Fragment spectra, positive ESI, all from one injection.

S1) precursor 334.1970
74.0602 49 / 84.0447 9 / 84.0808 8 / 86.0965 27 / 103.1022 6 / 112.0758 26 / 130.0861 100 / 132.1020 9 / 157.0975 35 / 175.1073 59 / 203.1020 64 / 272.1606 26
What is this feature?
Tentatively Thr-Thr-Leu, CC(C)CC(NC(=O)C(NC(=O)C(N)C(C)O)C(C)O)C(=O)O or a related isomer (C14H27N3O6, [M+H]+). Likely class: Polypeptides. Observed at 62 s.
Possible structures for C14H27N3O6 [M+H]+ (probability): 0.15 Thr-Thr-Leu, CC(C)CC(NC(=O)C(NC(=O)C(N)C(C)O)C(C)O)C(=O)O; 0.11 Thr-Thr-Ile, CCC(C)C(NC(=O)C(NC(=O)C(N)C(C)O)C(C)O)C(=O)O; 0.74 other
Peaks: 74.0602 = C3H8NO+; 84.0447 = C4H6NO+; 84.0808 = C5H10N+; 86.0965 = C5H12N+; 112.0758 = C6H10NO+; 130.0861 = C6H12NO2+; 132.1020 = C6H14NO2+; 157.0975 = C7H13N2O2+; 175.1073 = C7H15N2O3+; 203.1020 = C8H15N2O4+; 272.1606 = C12H22N3O4+

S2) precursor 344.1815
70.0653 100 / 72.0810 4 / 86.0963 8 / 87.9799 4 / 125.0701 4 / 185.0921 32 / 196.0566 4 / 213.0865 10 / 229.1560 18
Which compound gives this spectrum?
Tentatively Asp-Pro-Ile, CCC(C)C(NC(=O)C1CCCN1C(=O)C(N)CC(=O)O)C(=O)O or a related isomer (C15H25N3O6, [M+H]+). Observed at 95 s.
Possible structures for C15H25N3O6 [M+H]+ (probability): 0.24 Asp-Pro-Ile, CCC(C)C(NC(=O)C1CCCN1C(=O)C(N)CC(=O)O)C(=O)O; 0.16 Asp-Pro-Leu, CC(C)CC(NC(=O)C1CCCN1C(=O)C(N)CC(=O)O)C(=O)O; 0.60 other
Peaks: 70.0653 = C4H8N+; 72.0810 = C4H10N+; 86.0963 = C5H12N+; 125.0701 = C6H9N2O+; 185.0921 = C8H13N2O3+; 196.0566 = C4H10N3O6+; 213.0865 = C9H13N2O4+

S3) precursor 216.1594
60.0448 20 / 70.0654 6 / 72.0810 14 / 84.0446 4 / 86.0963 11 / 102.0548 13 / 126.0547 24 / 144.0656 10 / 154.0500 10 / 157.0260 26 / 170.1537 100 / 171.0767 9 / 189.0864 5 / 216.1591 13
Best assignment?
Ion C11H22NO3+, likely [M+H]+ of C11H21NO3; structure open. Likely class: Carboxylic acids and derivatives. Observed at 54 s.
Possible structures for C11H21NO3 [M+H]+ (probability): 0.22 CCC(C)C(NC(C)CC(C)=O)C(=O)O; 0.11 CC(=O)CC(C)NC(CC(C)C)C(=O)O; 0.67 other
Peaks: 60.0448 = C2H6NO+; 70.0654 = C4H8N+; 72.0810 = C4H10N+; 84.0446 = C4H6NO+; 86.0963 = C5H12N+; 102.0548 = C4H8NO2+; 144.0656 = C6H10NO3+; 170.1537 = C10H20NO+; 216.1591 = precursor

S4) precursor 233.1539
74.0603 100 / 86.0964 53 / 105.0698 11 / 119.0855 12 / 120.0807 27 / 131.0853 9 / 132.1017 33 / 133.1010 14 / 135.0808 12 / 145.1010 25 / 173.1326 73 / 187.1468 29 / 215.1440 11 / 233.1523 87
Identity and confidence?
Mass differences fit H2O to 215.1440, C2H4O2 to 173.1326. By mass alone: 173.1326 C13H17+, 145.1010 C11H13+, 135.0808 C9H11O+, 133.1010 C10H13+, 131.0853 C10H11+, 119.0855 C9H11+, 105.0698 C8H9+, 86.0964 C5H12N+. Formula: undetermined. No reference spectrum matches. Observed at 142 s.

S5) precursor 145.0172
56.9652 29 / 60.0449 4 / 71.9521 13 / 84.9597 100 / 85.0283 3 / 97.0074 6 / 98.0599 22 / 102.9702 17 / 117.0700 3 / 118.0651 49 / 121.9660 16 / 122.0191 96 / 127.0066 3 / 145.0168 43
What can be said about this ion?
Mass differences fit C3H6 to 102.9702. Formula: undetermined. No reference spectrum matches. Observed at 66 s.

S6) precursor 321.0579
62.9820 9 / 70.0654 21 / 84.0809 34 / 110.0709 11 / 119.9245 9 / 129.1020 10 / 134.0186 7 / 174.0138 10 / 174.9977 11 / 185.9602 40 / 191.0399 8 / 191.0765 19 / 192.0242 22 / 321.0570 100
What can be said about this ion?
By mass alone: 129.1020 C6H13N2O+, 110.0709 C5H8N3+, 84.0809 C5H10N+, 70.0654 C4H8N+. Formula: undetermined. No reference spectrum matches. Observed at 17 s.

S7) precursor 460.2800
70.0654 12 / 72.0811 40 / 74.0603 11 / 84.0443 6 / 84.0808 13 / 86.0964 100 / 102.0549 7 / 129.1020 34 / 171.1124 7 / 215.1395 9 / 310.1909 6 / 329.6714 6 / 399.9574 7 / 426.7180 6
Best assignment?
Candidate ion formulas, none certain: C25H38N3O5+ 0.59. The first would be C25H37N3O5 as [M+H]+. Under C25H38N3O5+: fragments: 310.1909 C19H24N3O+, 215.1395 C10H19N2O3+, 171.1124 C8H15N2O2+, 129.1020 C6H13N2O+, 102.0549 C4H8NO2+, 86.0964 C5H12N+, 84.0808 C5H10N+, 84.0443 C4H6NO+, 74.0603 C3H8NO+, 72.0811 C4H10N+, 70.0654 C4H8N+. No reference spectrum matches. Observed at 133 s.

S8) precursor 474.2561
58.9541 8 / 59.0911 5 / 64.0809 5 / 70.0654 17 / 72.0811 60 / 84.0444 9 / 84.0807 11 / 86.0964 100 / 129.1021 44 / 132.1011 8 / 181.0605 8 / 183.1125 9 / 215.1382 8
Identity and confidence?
Ion formula C20H36N5O8+; adduct and structure open. A better scan would help confirm this. Observed at 142 s.
Peaks: 70.0654 = C4H8N+; 72.0811 = C4H10N+; 84.0444 = C4H6NO+; 84.0807 = C5H10N+; 86.0964 = C5H12N+; 129.1021 = C6H13N2O+; 132.1011 = C6H14NO2+; 181.0605 = C8H9N2O3+; 183.1125 = C9H15N2O2+; 215.1382 = C10H19N2O3+

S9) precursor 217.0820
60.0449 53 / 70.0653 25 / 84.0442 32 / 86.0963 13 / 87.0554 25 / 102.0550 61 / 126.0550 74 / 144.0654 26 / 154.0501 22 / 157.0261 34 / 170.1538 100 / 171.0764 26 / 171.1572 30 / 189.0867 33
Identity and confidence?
Ion formula C8H13N2O5+; adduct and structure open. Observed at 51 s.
Peaks: 60.0449 = C2H6NO+; 70.0653 = C4H8N+; 84.0442 = C4H6NO+; 86.0963 = C5H12N+; 87.0554 = C3H7N2O+; 102.0550 = C4H8NO2+; 126.0550 = C6H8NO2+; 144.0654 = C6H10NO3+; 154.0501 = C7H8NO3+; 171.0764 = C7H11N2O3+; 189.0867 = C7H13N2O4+

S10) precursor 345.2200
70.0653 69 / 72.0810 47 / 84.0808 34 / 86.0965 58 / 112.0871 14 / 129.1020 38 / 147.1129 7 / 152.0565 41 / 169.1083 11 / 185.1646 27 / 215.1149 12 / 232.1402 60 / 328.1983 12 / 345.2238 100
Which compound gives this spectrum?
By mass alone: 147.1129 C6H15N2O2+, 129.1020 C6H13N2O+, 86.0965 C5H12N+, 84.0808 C5H10N+, 72.0810 C4H10N+, 70.0653 C4H8N+. Formula: undetermined. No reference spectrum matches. Observed at 29 s.

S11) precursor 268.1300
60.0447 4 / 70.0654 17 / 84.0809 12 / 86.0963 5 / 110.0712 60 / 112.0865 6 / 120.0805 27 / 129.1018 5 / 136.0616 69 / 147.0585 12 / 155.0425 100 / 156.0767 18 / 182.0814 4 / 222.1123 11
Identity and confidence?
By mass alone: 156.0767 C6H10N3O2+, 136.0616 C5H6N5+, 120.0805 C8H10N+, 112.0865 C5H10N3+, 110.0712 C5H8N3+, 86.0963 C5H12N+, 84.0809 C5H10N+, 70.0654 C4H8N+. Formula: undetermined. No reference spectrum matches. Observed at 31 s.

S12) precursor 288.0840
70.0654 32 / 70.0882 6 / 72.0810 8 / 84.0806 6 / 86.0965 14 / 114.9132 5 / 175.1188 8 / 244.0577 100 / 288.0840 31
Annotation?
Best ion formula, uncertain: C13H15NNaO5+. Observed at 145 s.
Peaks: 70.0654 = C4H8N+; 72.0810 = C4H10N+; 84.0806 = C5H10N+; 86.0965 = C5H12N+; 244.0577 = C11H11NNaO4+; 288.0840 = precursor

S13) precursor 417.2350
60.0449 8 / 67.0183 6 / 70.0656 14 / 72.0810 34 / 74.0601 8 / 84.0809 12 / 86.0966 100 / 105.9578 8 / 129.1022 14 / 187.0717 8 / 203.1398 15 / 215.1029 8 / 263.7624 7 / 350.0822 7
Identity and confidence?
Best ion formula, uncertain: C18H33N4O7+. Observed at 134 s.
Peaks: 60.0449 = C2H6NO+; 67.0183 = C4H3O+; 70.0656 = C4H8N+; 72.0810 = C4H10N+; 74.0601 = C3H8NO+; 84.0809 = C5H10N+; 86.0966 = C5H12N+; 129.1022 = C6H13N2O+; 187.0717 = C7H11N2O4+; 203.1398 = C9H19N2O3+; 215.1029 = C9H15N2O4+

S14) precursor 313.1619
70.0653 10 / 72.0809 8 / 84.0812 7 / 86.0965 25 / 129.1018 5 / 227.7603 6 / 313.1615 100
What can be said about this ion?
By mass alone: 86.0965 C5H12N+, 84.0812 C5H10N+, 72.0809 C4H10N+, 70.0653 C4H8N+. Formula: undetermined. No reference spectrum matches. Observed at 136 s.

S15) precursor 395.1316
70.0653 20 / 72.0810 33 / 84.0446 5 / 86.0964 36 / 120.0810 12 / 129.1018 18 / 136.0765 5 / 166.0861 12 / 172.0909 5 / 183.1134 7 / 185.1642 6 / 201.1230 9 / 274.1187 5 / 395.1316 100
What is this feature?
By mass alone: 120.0810 C8H10N+, 86.0964 C5H12N+, 84.0446 C4H6NO+, 72.0810 C4H10N+, 70.0653 C4H8N+. Formula: undetermined. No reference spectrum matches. Observed at 149 s.

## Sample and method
Sample origin: Rattus
Instrument: Q Exactive
Preparation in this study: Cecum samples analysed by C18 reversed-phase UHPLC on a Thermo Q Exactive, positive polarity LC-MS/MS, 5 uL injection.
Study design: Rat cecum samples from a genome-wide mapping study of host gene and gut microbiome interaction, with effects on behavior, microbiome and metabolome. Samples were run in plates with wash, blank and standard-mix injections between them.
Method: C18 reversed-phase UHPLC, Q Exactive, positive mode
Material: cecum
Project: SEED - Rat Cecum
